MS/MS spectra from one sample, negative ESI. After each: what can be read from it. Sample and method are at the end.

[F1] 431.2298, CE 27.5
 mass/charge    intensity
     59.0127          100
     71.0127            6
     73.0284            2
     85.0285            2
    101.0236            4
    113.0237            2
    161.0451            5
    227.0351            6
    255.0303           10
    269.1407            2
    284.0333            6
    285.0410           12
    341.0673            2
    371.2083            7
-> Tentative formulas, best first: C22H31N4O5-, score 0.19.

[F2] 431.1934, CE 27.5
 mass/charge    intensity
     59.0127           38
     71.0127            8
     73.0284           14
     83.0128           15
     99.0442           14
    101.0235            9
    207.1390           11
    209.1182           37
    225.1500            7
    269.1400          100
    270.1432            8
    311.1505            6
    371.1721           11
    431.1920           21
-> Tentative formulas, best first: C21H27N4O6-, score 0.48. Precursor loses C2H4O2 to 371.1721, C6H10O5 to 269.1400.

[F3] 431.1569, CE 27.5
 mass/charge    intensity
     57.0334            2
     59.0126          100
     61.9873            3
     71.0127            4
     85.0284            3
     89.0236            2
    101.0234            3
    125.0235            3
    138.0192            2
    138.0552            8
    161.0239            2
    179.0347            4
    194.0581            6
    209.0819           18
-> Tentative formulas, best first: C20H23N4O7-, score 0.38.

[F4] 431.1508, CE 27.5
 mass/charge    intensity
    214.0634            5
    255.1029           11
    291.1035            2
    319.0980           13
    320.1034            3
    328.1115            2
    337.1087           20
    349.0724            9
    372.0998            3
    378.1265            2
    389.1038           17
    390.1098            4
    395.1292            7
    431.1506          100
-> Tentative composition C26H23O6-. (p = 0.69).
Peak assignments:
431.1506: C26H23O6- precursor
395.1292: C26H19O4-
389.1038: C23H17O6-
378.1265: C26H18O3-•
372.0998: C23H16O5-•
349.0724: C20H13O6-
337.1087: C20H17O5-
328.1115: C22H16O3-•
319.0980: C20H15O4-
291.1035: C19H15O3-
255.1029: C16H15O3-
214.0634: C13H10O3-•

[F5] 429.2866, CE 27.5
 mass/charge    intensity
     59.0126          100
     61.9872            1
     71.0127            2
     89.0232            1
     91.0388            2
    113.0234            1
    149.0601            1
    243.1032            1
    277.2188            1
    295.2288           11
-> Tentative formulas, best first: C24H37N4O3-, score 0.51. Top candidate: [M-H]- of C24H38N4O3.

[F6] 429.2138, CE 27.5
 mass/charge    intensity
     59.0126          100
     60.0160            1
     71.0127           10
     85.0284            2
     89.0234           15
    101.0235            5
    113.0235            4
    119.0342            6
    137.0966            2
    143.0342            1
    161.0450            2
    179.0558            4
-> Tentative formulas, best first: C22H29N4O5-, score 0.43.

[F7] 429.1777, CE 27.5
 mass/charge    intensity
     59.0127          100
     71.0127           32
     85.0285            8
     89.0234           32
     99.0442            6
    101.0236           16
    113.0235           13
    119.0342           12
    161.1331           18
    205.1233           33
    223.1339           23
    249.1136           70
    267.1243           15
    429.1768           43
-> Tentative formulas, best first: C21H25N4O6-, score 0.45. Precursor loses C6H10O5 to 267.1243, C6H12O6 to 249.1136.

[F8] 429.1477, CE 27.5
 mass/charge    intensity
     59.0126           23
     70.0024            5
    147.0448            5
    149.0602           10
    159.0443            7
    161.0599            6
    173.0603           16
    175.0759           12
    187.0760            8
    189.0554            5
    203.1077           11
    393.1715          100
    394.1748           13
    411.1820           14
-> Tentative composition C24H26ClO5-. (p = 0.85).
Peak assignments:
393.1715: C24H25O5-
203.1077: C13H15O2-
189.0554: C11H9O3-
187.0760: C12H11O2-
175.0759: C11H11O2-
173.0603: C11H9O2-
149.0602: C9H9O2-
147.0448: C9H7O2-

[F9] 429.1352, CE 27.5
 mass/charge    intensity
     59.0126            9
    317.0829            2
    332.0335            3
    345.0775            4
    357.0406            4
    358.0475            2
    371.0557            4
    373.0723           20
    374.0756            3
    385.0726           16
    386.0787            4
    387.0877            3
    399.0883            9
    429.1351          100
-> Tentative formulas, best first: C26H21O6-, score 0.23. Precursor loses C4H8 to 373.0723.

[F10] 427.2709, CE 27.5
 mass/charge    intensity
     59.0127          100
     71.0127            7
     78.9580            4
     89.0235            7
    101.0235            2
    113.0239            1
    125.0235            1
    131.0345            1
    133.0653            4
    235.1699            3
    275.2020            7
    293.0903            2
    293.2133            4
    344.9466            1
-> Tentative formulas, best first: C24H35N4O3-, score 0.55. Top candidate: [M-H]- of C24H36N4O3. Assuming C24H35N4O3-: fragments: 293.2133 C18H29O3-, 275.2020 C18H27O2-, 133.0653 C9H9O-.

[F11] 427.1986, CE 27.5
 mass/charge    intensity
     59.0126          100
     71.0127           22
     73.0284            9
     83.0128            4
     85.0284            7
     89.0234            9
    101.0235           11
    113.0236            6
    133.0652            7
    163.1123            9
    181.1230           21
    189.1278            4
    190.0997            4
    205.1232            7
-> Tentative formulas, best first: C22H27N4O5-, score 0.46.

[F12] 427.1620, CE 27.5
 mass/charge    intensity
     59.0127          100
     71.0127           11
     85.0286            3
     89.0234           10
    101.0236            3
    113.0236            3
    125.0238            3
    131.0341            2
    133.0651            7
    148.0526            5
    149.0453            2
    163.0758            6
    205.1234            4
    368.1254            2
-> Tentative formulas, best first: C21H23N4O6-, score 0.41.

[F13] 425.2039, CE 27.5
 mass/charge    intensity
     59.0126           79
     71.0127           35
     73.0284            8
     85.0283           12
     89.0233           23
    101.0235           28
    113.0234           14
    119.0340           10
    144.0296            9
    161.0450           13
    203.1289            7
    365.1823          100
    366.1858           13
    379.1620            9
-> Tentative formulas, best first: C19H29N4O7-, score 0.17. Precursor loses C2H4O2 to 365.1823.

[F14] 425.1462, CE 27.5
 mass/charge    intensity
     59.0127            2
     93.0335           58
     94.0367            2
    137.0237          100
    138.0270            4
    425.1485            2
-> Tentative formulas, best first: C21H21N4O6-, score 0.22.

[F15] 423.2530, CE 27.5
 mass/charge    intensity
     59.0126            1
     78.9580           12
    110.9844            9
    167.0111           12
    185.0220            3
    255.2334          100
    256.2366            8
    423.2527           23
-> [M-H]- of C20H41O7P; a weak lead is CCCCCCCCCCCCCCCC(=O)OCC(O)COP(=O)(O)OC or something close to it. (p = 0.56).
Ranked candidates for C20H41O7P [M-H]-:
CCCCCCCCCCCCCCCC(=O)OCC(O)COP(=O)(O)OC 0.56
CCCCCCCCCCCCCCCC(=O)OC(CO)COP(=O)(O)OC (in silico) 0.04
(2-methoxy-3-phosphonooxypropyl) hexadecanoate, CCCCCCCCCCCCCCCC(=O)OCC(COP(=O)(O)O)OC 0.04
other 0.36
Peak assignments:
423.2527: C20H40O7P- precursor
255.2334: C16H31O2-
167.0111: C4H8O5P-

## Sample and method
Species named by the depositors: Lespedeza thunbergii subsp. Formosa
Acquired on: Q Exactive
Title: Reference metabolome of Lespedeza thunbergii subsp. Formosa, several tissues, redundant spectra removed
